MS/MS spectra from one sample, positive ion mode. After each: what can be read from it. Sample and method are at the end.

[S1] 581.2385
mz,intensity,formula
241.0965,74,C14H13N2O2+
253.0956,200,C15H13N2O2+
258.1139,43,C15H16NO3+
283.1074,999,C16H15N2O3+
284.1095,60,
295.1068,470,C17H15N2O3+
296.1124,73,
297.1225,102,C17H17N2O3+
299.1399,98,C17H19N2O3+
402.1804,36,
446.1694,69,C25H24N3O5+
522.2226,30,
537.2477,121,C32H33N4O4+ (loss of CO2)
538.2537,27,
581.2380,477,C33H33N4O6+ (precursor)
Which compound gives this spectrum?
C33H33N4O6+; most likely C33H32N4O6 as [M+H]+. No structure assigned. Likely class: Tetrapyrroles and derivatives. (p = 0.72). RT = 742 s.
Candidates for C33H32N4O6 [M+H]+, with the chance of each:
- 0.07 C#CC1=C(C)C(=O)NC1=Cc1[nH]c(C=C2N=C(C=C3NC(=O)C(C=C)=C3C)C(C)=C2CCC(=O)O)c(CCC(=O)O)c1C (in silico)
- 0.03 C=CC1=C(C)C(=Cc2[nH]c(C=C3NC(=O)C(C=CC(=O)O)=C3C)c(C)c2C=C)N=C1C=C1NC(=O)C(CCC(=O)O)=C1C (in silico)
- 0.90 something else

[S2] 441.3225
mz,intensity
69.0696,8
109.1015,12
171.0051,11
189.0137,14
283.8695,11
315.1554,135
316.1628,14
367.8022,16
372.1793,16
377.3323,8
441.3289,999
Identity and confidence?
Fragments with one fitting formula: 109.1015 C8H13+, 69.0696 C5H9+. No formula scored well. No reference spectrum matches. RT = 743 s

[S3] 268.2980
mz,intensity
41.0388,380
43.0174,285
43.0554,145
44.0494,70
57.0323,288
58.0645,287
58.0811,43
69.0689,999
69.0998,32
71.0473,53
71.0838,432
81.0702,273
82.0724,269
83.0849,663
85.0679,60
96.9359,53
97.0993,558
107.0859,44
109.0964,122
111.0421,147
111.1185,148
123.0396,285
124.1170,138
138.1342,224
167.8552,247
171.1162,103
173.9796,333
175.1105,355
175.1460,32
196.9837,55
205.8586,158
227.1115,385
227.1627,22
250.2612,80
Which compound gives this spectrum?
Fragments with one fitting formula: 83.0849 C6H11+, 69.0689 C5H9+, 58.0645 C3H8N+, 57.0323 C3H5O+, 44.0494 C2H6N+, 43.0554 C3H7+, 43.0174 C2H3O+, 41.0388 C3H5+. No formula scored well. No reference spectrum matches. RT = 747 s

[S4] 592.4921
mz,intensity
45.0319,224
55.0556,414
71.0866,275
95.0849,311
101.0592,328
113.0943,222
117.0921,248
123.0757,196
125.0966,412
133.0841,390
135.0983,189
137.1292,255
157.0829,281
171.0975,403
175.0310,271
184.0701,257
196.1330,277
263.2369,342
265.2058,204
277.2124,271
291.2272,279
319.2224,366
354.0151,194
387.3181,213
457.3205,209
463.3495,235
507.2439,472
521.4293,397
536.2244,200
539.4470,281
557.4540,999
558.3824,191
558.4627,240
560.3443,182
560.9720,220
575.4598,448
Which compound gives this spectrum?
Neutral losses: H2O + NH3 to 557.4540. Fragments with one fitting formula: 125.0966 C8H13O+, 95.0849 C7H11+, 71.0866 C5H11+. No formula scored well. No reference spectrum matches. RT = 748 s

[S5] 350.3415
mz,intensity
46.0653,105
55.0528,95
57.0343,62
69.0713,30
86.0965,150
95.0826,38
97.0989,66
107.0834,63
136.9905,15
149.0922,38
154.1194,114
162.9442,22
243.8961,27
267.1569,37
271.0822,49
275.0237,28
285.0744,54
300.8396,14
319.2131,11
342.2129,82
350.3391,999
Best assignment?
Fragments with one fitting formula: 86.0965 C5H12N+, 57.0343 C3H5O+, 46.0653 C2H8N+. Often a marker: 86.0965 (leucine or isoleucine immonium); isomers are possible. No formula scored well. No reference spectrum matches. RT = 748 s

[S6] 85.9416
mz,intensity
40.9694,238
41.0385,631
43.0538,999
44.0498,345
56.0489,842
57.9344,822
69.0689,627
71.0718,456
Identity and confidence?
No formula scored well. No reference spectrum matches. RT = 749 s

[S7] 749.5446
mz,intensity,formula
81.0687,28,
125.0001,30,
152.1509,22,
184.0726,999,C5H15NO4P+
226.9523,38,
239.0859,32,
251.0591,56,
253.1063,113,C13H17O5+
271.9627,35,
298.1699,59,
298.1962,23,
309.2175,29,
328.2295,42,
359.2559,37,
377.2292,47,
390.2770,41,
492.2318,21,
534.3792,39,
535.8210,21,
546.3445,26,
622.2238,26,
628.6005,36,
641.0722,65,
648.5093,60,
654.2603,49,
661.4888,38,
681.4883,31,
685.2667,27,
690.4650,28,
696.5333,21,
703.4154,37,
703.4374,46,
717.4886,20,
749.5372,254,C39H78N2O9P+ (precursor)
Identity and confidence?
Likely the lipid PS O-33:2 (C39H74NO9P, [M+NH4]+). (p = 0.74). RT = 750 s

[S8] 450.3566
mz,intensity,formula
46.0637,113,
57.0701,291,C4H9+
71.0853,999,C5H11+
72.0892,91,
83.0501,57,C5H7O+
85.1012,954,C6H13+
91.9800,47,
97.0988,58,
119.0453,79,
127.1490,192,C9H19+
149.0220,827,C8H5O3+
150.0256,54,
167.0361,35,
220.0531,44,
258.8560,48,
269.7955,46,
270.8084,46,
278.7994,63,
314.7909,89,
323.8445,42,
339.2599,46,
355.7961,49,
358.1881,58,
359.7845,37,
373.8818,77,
385.8600,70,
395.6949,77,
399.8245,84,
399.8567,57,
400.8233,39,
400.8537,57,
404.7328,50,
404.7917,62,
413.8397,47,
417.2980,53,
433.3946,30,
What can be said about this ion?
C27H48NO4+; most likely C27H44O4 as [M+NH4]+. No structure assigned. Likely class: Benzene and substituted derivatives. (p = 0.92). RT = 752 s.
Candidates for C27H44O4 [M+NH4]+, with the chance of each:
- 0.11 CC(C)CCCCCCCOC(=O)c1ccccc1C(=O)OCCCCCCC(C)C
- 0.89 something else

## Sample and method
Species: Homo sapiens
Mass spectrometer: 6545 Q-TOF LC/MS
Dose: 5 uL injection
Method: reversed-phase LC
Title: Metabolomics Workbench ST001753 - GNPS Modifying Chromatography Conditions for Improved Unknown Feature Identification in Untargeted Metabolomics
